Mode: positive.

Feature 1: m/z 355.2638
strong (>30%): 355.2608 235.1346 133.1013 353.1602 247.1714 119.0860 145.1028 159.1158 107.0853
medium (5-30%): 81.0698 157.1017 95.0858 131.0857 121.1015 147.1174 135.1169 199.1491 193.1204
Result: By mass alone: 157.1017 C12H13+, 147.1174 C11H15+, 135.1169 C10H15+, 133.1013 C10H13+, 131.0857 C10H11+, 121.1015 C9H13+, 119.0860 C9H11+, 107.0853 C8H11+, 95.0858 C7H11+, 81.0698 C6H9+. Observed at 180 s.

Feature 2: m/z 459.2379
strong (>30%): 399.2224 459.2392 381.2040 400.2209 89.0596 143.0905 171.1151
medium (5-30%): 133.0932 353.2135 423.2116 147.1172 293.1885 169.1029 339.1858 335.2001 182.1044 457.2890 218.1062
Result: Composition C26H35O7+; not identified further. A better scan would help confirm this. Observed at 179 s.

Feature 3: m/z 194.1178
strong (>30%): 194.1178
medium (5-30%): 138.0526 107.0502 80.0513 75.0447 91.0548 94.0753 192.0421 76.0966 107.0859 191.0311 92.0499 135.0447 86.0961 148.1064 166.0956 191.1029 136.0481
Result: Ion C11H16NO2+, likely [M+H]+ of C11H15NO2; structure open. Observed at 167 s.

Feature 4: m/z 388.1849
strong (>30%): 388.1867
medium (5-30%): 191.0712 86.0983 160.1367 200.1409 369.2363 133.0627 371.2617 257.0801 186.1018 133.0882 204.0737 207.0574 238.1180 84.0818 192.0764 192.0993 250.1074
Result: By mass alone: 84.0818 C5H10N+. Possible markers: 84.0818 (lysine or pipecolate immonium). Observed at 169 s.

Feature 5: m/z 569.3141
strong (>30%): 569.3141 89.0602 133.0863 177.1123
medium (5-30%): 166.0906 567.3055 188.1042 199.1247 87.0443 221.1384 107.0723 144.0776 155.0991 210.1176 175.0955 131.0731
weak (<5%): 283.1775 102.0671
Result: Ion C24H50NaO13+, likely [M+Na]+ of C24H50O13; structure open. Observed at 164 s.
Peak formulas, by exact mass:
87.0443 C4H7O2+
89.0602 C4H9O2+
133.0863 C6H13O3+
177.1123 C8H17O4+
221.1384 C10H21O5+
283.1775 C12H27O7+
569.3141 C24H50NaO13+ (precursor)
Chance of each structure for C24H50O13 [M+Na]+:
22% dodecaethylene glycol, OCCOCCOCCOCCOCCOCCOCCOCCOCCOCCOCCOCCO
78% not listed

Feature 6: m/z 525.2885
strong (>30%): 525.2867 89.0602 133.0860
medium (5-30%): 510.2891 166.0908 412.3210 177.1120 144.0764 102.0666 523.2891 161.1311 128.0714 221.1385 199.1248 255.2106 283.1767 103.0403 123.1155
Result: [M+Na]+ of C22H46O12, probably undecaethylene glycol, OCCOCCOCCOCCOCCOCCOCCOCCOCCOCCOCCO. Class: Organooxygen compounds. Another ion of the same compound would help confirm this. Observed at 163 s.
Peak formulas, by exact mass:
89.0602 C4H9O2+ (piece *CCOCCO)
103.0403 C4H7O3+
133.0860 C6H13O3+ (piece *CCOCCOCCO)
177.1120 C8H17O4+ (piece *CCOCCOCCOCCO)
221.1385 C10H21O5+ (piece *CCOCCOCCOCCOCCO)
283.1767 C12H27O7+ (piece *OCCOCCOCCOCCOCCOCCO)
525.2867 C22H46NaO12+ (precursor)

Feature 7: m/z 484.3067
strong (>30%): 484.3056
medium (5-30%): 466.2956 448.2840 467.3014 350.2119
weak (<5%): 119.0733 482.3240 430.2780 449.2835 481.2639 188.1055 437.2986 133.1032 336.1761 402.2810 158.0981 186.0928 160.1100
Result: Best ion formula, uncertain: C29H42NO5+. Observed at 186 s.
Peak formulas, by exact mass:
119.0733 C8H9N+•
186.0928 C12H12NO+
350.2119 C23H28NO2+
402.2810 C28H36NO+ (loss of CH6O4)
430.2780 C29H36NO2+ (loss of 3 H2O)
448.2840 C29H38NO3+ (loss of 2 H2O)
466.2956 C29H40NO4+ (loss of H2O)
484.3056 C29H42NO5+ (precursor)

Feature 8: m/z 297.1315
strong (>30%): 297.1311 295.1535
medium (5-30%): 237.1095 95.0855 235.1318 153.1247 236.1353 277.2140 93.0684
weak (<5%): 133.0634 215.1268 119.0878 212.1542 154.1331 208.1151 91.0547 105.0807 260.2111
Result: Best ion formula, uncertain: C13H22NaO6+. Observed at 182 s.

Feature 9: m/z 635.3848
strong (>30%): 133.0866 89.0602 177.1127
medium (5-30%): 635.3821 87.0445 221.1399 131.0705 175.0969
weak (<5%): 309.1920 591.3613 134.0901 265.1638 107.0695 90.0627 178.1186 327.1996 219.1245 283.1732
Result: [M+H]+ of C28H58O15, probably HO-PEG14-OH, OCCOCCOCCOCCOCCOCCOCCOCCOCCOCCOCCOCCOCCOCCO. Class: Organooxygen compounds. Observed at 153 s.
Peak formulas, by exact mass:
87.0445 C4H7O2+
89.0602 C4H9O2+ (piece *CCOCCO)
131.0705 C6H11O3+
133.0866 C6H13O3+ (piece *CCOCCOCCO)
175.0969 C8H15O4+
177.1127 C8H17O4+ (piece *CCOCCOCCOCCO)
221.1399 C10H21O5+ (piece *CCOCCOCCOCCOCCO)
309.1920 C14H29O7+ (piece *CCOCCOCCOCCOCCOCCOCCO)
591.3613 C26H55O14+ (loss of C2H4O)
635.3821 C28H59O15+ (precursor)
Chance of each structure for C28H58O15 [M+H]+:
81% HO-PEG14-OH, OCCOCCOCCOCCOCCOCCOCCOCCOCCOCCOCCOCCOCCOCCO
19% not listed

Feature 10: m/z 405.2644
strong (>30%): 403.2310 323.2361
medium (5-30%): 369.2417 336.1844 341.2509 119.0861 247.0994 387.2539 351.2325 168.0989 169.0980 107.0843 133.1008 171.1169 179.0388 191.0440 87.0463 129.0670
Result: Composition C24H37O5+; not identified further. Some main peaks are unassigned, so the spectrum may be mixed. Observed at 179 s.

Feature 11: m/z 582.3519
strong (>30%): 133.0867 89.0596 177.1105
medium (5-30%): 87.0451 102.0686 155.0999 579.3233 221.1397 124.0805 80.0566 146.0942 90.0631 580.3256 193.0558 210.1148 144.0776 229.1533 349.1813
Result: By mass alone: 133.0867 C6H13O3+, 89.0596 C4H9O2+, 87.0451 C4H7O2+. Possible markers: 133.0867 (polyethylene glycol unit), 89.0596 (polyethylene glycol unit). Observed at 166 s.

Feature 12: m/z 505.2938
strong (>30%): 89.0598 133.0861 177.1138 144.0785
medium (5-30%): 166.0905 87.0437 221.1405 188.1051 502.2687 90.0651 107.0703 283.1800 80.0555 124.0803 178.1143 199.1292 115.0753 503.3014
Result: By mass alone: 107.0703 C4H11O3+, 89.0598 C4H9O2+, 87.0437 C4H7O2+. Possible markers: 89.0598 (polyethylene glycol unit). Observed at 162 s.

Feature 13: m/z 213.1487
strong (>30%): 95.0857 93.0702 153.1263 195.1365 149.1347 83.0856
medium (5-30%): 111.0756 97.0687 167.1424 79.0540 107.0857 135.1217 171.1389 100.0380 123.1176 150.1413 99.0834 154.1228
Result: Composition C12H21O3+; not identified further. Observed at 183 s.

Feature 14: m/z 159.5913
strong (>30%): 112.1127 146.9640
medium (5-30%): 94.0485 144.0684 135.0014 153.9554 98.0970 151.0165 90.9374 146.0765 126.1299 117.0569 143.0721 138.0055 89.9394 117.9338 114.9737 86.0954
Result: No confident match or formula. Observed at 172 s.

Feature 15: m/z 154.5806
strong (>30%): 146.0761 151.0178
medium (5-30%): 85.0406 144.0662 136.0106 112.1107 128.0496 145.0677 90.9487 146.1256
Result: No annotation. Observed at 174 s.

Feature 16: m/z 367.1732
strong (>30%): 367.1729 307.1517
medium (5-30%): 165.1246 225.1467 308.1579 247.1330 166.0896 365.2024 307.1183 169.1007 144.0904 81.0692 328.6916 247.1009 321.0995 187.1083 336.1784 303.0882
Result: Best ion formula, uncertain: C17H28NaO7+. Observed at 185 s.
Peak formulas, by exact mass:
81.0692 C6H9+
165.1246 C9H18NaO+
225.1467 C11H22NaO3+
247.1330 C15H19O3+
307.1517 C15H24NaO5+ (loss of C2H4O2)
367.1729 C17H28NaO7+ (precursor)

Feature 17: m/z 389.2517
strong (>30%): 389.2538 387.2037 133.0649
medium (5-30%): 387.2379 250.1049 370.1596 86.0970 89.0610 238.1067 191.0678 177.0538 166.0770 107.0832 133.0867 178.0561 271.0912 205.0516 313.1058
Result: By mass alone: 133.0867 C6H13O3+, 86.0970 C5H12N+. Possible markers: 133.0867 (polyethylene glycol unit), 86.0970 (leucine or isoleucine immonium). Observed at 167 s.

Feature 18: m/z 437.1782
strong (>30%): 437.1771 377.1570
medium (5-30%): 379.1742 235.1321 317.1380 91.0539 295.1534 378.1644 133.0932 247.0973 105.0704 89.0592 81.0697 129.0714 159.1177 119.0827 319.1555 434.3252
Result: Best ion formula, uncertain: C20H30NaO9+. Observed at 180 s.
Peak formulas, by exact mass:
81.0697 C6H9+
89.0592 C4H9O2+
91.0539 C7H7+
105.0704 C8H9+
159.1177 C12H15+
235.1321 C12H20NaO3+
247.0973 C14H15O4+
319.1555 C18H23O5+
377.1570 C18H26NaO7+ (loss of C2H4O2)
378.1644 C18H27NaO7+•
437.1771 C20H30NaO9+ (precursor)

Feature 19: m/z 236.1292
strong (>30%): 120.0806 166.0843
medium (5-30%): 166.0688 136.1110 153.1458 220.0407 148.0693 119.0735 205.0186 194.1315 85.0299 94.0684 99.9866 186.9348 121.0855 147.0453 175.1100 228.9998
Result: [M+H]+ of C13H17NO3; best candidate, uncertain: Phe-C4:0, CCCC(=O)NC(Cc1ccccc1)C(=O)O. Observed at 163 s.

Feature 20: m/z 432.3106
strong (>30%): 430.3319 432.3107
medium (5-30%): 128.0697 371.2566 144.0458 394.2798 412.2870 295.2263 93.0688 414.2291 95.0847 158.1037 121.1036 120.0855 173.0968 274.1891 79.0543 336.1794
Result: Best ion formula, uncertain: C26H42NO4+. Observed at 187 s.

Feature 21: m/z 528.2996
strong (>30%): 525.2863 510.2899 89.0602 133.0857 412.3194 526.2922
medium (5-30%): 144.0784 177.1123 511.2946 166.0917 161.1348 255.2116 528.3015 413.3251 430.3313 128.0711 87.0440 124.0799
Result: Ion C27H46NO7S+, likely [M+H]+ of C27H45NO7S; structure open. Class: Steroids and steroid derivatives. Observed at 161 s.
Peak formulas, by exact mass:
87.0440 C4H7O2+
128.0711 C6H10NO2+
255.2116 C19H27+
430.3313 C27H44NO3+ (loss of H2O4S)
510.2899 C27H44NO6S+ (loss of H2O)
528.3015 C27H46NO7S+ (precursor)

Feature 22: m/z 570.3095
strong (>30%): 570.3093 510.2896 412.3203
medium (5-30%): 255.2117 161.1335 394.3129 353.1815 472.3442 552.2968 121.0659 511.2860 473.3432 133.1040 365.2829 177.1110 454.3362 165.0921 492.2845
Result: Ion C29H48NO8S+, likely [M+H]+ of C29H47NO8S; structure open. Class: Steroids and steroid derivatives. Observed at 177 s.
Peak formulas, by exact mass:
121.0659 C8H9O+
161.1335 C12H17+
165.0921 C10H13O2+
255.2117 C19H27+
353.1815 C19H29O4S+
454.3362 C26H48NO3S+
472.3442 C29H46NO4+ (loss of H2O4S)
510.2896 C27H44NO6S+ (loss of C2H4O2)
570.3093 C29H48NO8S+ (precursor)

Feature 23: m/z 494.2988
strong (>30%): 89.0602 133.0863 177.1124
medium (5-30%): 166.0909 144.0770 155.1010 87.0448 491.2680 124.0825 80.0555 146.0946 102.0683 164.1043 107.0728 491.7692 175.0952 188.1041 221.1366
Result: By mass alone: 144.0770 C5H10N3O2+, 89.0602 C4H9O2+, 87.0448 C4H7O2+. Possible markers: 89.0602 (polyethylene glycol unit). Observed at 161 s.

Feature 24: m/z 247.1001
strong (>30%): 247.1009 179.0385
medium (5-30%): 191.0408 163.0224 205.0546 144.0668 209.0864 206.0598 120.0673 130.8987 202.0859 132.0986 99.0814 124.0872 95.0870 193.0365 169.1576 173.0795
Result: Best ion formula, uncertain: C14H16ClN2+. Observed at 174 s.

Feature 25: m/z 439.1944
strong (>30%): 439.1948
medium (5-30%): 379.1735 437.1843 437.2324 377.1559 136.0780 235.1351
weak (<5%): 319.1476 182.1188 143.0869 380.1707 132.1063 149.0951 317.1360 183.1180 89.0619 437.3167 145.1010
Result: Best ion formula, uncertain: C20H32NaO9+. A better scan would help confirm this. Observed at 182 s.

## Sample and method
Organism: Homo sapiens
Mass spectrometer: maXis
This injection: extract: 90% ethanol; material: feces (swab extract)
Study: AMG 500 09202016
